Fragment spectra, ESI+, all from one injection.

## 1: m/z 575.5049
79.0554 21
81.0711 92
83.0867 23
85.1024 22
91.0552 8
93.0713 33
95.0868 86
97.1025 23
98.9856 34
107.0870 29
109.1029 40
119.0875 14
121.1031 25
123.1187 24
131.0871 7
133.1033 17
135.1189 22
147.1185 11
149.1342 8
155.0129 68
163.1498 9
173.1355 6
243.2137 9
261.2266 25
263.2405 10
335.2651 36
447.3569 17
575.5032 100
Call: Fragments with one fitting formula: 91.0552 C7H7+, 85.1024 C6H13+, 83.0867 C6H11+, 81.0711 C6H9+, 79.0554 C6H7+. Eluted at 4.6 min.

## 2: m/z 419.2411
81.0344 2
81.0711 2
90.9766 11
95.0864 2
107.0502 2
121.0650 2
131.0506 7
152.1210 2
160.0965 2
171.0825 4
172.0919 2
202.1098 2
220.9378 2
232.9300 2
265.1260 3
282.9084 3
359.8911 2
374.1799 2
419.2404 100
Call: Ion formula probably C22H36NaO6+. Another ion of the same compound would help confirm this. Eluted at 4.6 min.

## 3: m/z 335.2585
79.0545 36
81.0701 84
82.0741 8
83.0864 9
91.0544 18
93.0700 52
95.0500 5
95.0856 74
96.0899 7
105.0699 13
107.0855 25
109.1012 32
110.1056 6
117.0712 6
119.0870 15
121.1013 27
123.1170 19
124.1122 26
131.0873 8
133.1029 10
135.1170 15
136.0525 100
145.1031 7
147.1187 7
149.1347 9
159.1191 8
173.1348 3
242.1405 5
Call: Fragments with one fitting formula: 135.1170 C10H15+, 124.1122 C8H14N+, 123.1170 C9H15+, 121.1013 C9H13+, 109.1012 C8H13+, 107.0855 C8H11+, 105.0699 C8H9+, 95.0856 C7H11+, 95.0500 C6H7O+, 93.0700 C7H9+, 91.0544 C7H7+, 83.0864 C6H11+, 81.0701 C6H9+, 79.0545 C6H7+. Possible markers: 91.0544 (benzyl or tropylium). Eluted at 4.6 min.

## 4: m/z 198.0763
83.0864 4
88.9694 5
100.0758 17 C5H10NO+ (C4H2O3 lost)
106.9926 2
115.9654 5
122.0613 5
123.0442 11 C7H7O2+ (C2H5NO2 lost)
125.0025 7
125.0485 4
125.9623 4
128.9508 20
135.9455 8
140.0707 100 C7H10NO2+ (C2H2O2 lost)
141.0743 8
146.9612 18
150.0568 5
151.0586 7
153.9578 4
158.9618 6
176.0154 3
179.0534 7
198.0762 15 C9H12NO4+ (precursor)
Call: Ion formula probably C9H12NO4+. The call may need more than this one scan. Eluted at 4.5 min.
Possible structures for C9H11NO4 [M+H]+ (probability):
  2-hydroxy-N-(2-hydroxy-4-methoxyphenyl)acetamide, COc1ccc(NC(=O)CO)c(O)c1 0.11
  other 0.89

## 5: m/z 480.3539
81.0708 5 C6H9+
84.0454 7 C4H6NO+
85.0286 11 C4H5O2+
86.0602 10 C4H8NO+
97.0294 7 C5H5O2+
102.0551 18 C4H8NO2+
104.0708 12 C4H10NO2+
188.0923 7 C8H14NO4+
203.0560 5 C8H11O6+
206.1025 22 C8H16NO5+
224.1134 24 C8H18NO6+
282.2791 26 C18H36NO+
283.2837 7
300.2890 30 C18H38NO2+
301.2974 7
318.2667 5
318.3002 100 C18H40NO3+
319.3034 19
320.2617 6
324.2951 5
342.3002 7 C20H40NO3+
360.3114 15 C20H42NO4+
362.2672 22 C22H36NO3+
444.3317 8 C24H46NO6+ (2 H2O lost)
445.3445 5
462.3434 11 C24H48NO7+ (H2O lost)
463.3550 5
480.3531 76 C24H50NO8+ (precursor)
Call: Likely formula C24H49NO8 ([M+H]+, ion C24H50NO8+). A better scan would help confirm this. Eluted at 4.6 min.

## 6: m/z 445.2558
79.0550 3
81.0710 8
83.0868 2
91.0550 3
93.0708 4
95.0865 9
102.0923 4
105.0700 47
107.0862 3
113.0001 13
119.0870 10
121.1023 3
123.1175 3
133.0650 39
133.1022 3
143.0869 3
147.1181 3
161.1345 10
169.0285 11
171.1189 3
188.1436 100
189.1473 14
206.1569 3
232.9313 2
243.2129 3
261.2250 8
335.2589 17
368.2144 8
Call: Fragments with one fitting formula: 105.0700 C8H9+, 95.0865 C7H11+, 81.0710 C6H9+. Eluted at 4.5 min.

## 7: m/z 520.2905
81.0345 11 C5H5O+
83.0495 19 C5H7O+
85.0293 10 C4H5O2+
87.0449 3
93.0705 4 C7H9+
99.0449 4
105.0709 3
107.0867 7 C8H11+
111.0442 22 C6H7O2+
112.0487 2
119.0856 45 C9H11+
120.0898 3
129.0548 47 C6H9O3+
133.0649 44 C9H9O+
133.1013 26 C10H13+
134.0689 4
135.0805 48 C9H11O+
136.0852 4
143.0717 3
147.0461 3
149.0600 24 C9H9O2+
149.0979 7
184.0761 8 C12H10NO+
309.1382 8
443.2067 100 C25H31O7+ (C3H11NO lost)
444.2101 38
445.2183 3
447.3513 6
Call: Likely formula C28H38O8 ([M+NH4]+, ion C28H42NO8+). Eluted at 4.6 min.

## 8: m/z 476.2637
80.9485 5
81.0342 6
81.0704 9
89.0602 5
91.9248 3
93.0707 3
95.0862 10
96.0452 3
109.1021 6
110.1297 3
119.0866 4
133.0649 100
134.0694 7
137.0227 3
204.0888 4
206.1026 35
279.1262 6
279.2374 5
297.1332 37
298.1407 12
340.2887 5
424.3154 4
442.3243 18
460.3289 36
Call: Fragments with one fitting formula: 109.1021 C8H13+, 95.0862 C7H11+, 81.0704 C6H9+, 81.0342 C5H5O+. Eluted at 4.6 min.

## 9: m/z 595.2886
79.0544 11 C6H7+
81.0700 23 C6H9+
83.0857 3
91.0542 4 C7H7+
93.0699 14 C7H9+
95.0855 22 C7H11+
98.9843 4
105.0699 4 C8H9+
107.0855 8 C8H11+
109.1012 11 C8H13+
119.0855 5 C9H11+
121.1012 9 C9H13+
123.1183 4
131.0856 3
133.1012 4 C10H13+
135.1167 6 C10H15+
145.1029 3
147.1170 2
149.1327 3
155.0102 2
159.1173 2
161.1330 2
261.0370 2
261.2213 3
335.2577 100 C21H35O3+
336.2610 27
337.2649 2
447.3480 3
Call: Likely the lipid LPI 18:3 (C27H47O12P, [M+H]+). Eluted at 4.7 min.

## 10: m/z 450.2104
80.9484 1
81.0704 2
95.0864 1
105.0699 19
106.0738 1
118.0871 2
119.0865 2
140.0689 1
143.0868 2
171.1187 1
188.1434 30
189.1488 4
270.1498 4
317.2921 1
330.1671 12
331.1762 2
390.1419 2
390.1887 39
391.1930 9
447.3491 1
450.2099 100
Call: Losses from the precursor: C2H4O2 to 390.1887. Fragments with one fitting formula: 105.0699 C8H9+. Eluted at 4.5 min.

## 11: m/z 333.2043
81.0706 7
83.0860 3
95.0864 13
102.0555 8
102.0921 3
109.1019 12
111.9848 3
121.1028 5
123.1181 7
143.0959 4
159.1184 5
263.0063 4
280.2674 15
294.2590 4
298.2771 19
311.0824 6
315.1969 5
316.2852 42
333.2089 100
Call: Fragments with one fitting formula: 109.1019 C8H13+, 102.0921 C5H12NO+, 102.0555 C4H8NO2+, 95.0864 C7H11+, 83.0860 C6H11+, 81.0706 C6H9+. Eluted at 4.6 min.

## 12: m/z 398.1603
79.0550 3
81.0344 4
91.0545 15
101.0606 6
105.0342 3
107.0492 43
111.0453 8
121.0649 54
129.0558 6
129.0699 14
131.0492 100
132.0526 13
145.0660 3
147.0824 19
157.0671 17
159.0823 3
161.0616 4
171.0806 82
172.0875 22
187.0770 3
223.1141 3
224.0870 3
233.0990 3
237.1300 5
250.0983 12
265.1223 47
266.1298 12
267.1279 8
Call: Fragments with one fitting formula: 129.0699 C10H9+, 101.0606 C5H9O2+, 91.0545 C7H7+. Possible markers: 91.0545 (benzyl or tropylium). Eluted at 4.6 min.

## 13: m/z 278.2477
79.0546 13 C6H7+
80.9480 32
81.0701 32 C6H9+
82.0661 11 C5H8N+
91.0543 17 C7H7+
93.0699 20 C7H9+
95.0856 30 C7H11+
105.0699 13 C8H9+
107.0492 33 C7H7O+
107.0856 12 C8H11+
109.1023 10 C8H13+
117.0710 7 C9H9+
119.0867 8 C9H11+
121.1012 14 C9H13+
131.0870 7
133.1029 8
135.1184 10
149.0254 12
149.0602 15
166.0865 59
167.0919 8
219.0603 10
222.1492 15
233.1361 8
235.1729 9
236.1765 8
248.2411 10
278.2474 100 C18H32NO+ (precursor)
Call: The ion is C18H32NO+. A better scan would help confirm this. Eluted at 4.6 min.
Possible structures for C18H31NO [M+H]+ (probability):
  Lepadin B, CCCCC=CC=CC1CCCC2NC(C)C(O)CC12 0.08
  other 0.92

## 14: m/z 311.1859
81.0700 5 C6H9+
93.0700 4 C7H9+
95.0855 5 C7H11+
107.0856 4
109.1014 3
111.0442 4 C6H7O2+
121.1013 4 C9H13+
135.1186 3
153.0548 8 C8H9O3+
173.1329 3
181.0498 4
181.1249 3
189.1136 3
191.1066 4
192.9134 3
209.1174 100 C12H17O3+
210.1210 13
237.1123 75 C13H17O4+ (C4H10O lost)
238.1156 12
248.9009 6
255.1227 14 C13H19O5+ (C4H8 lost)
256.1306 3
266.9112 4
275.2045 3
277.2152 5
293.1793 6
293.2150 4
311.1896 6
Call: Likely formula C17H26O5 ([M+H]+, ion C17H27O5+). Eluted at 4.6 min.

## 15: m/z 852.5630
81.0702 24 C6H9+
83.0863 5 C6H11+
83.9465 3
85.1019 5 C6H13+
90.9775 4
91.0549 5 C7H7+
91.9237 3
95.0857 26 C7H11+
109.1026 16
121.1028 3
123.1181 5
126.9333 3
229.9175 3
263.2401 3
373.0093 3
389.2179 3
545.9348 4
575.5037 100 C37H67O4+
576.5074 40
Call: Ion formula probably C43H83NO13P+. Likely class: Glycerophospholipids. Eluted at 4.5 min.

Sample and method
Source: Zea mays
Mass spectrometer: Q-Exactive
Preparation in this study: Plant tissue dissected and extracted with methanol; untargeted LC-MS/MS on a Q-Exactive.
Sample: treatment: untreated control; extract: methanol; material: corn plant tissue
Title: Corn-Bacillus Interaction V
